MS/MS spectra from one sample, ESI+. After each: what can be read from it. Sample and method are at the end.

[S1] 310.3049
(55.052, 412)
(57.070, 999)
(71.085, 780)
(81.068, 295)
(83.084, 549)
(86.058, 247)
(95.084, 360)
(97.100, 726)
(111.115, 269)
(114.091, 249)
Small ions: 97.100 C7H13+, 71.085 C5H11+, 57.070 C4H9+. Eluted at 3.3 min.

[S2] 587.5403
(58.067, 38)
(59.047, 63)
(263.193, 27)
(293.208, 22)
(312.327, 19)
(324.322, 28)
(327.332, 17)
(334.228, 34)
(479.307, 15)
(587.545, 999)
Tentative composition C36H72N2NaO2+. Another ion of the same compound would help confirm this. Eluted at 3.3 min.

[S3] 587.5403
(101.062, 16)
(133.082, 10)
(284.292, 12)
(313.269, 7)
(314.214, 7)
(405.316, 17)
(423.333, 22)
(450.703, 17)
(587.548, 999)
Tentative composition C36H72N2NaO2+. Another ion of the same compound would help confirm this. Eluted at 3.3 min.

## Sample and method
Organism or sample type: Antarctic bacteria
Acquired on: Agilent QTOF
Medium: ISP2
Treatment: sodium nitroprusside (SNP)
Study: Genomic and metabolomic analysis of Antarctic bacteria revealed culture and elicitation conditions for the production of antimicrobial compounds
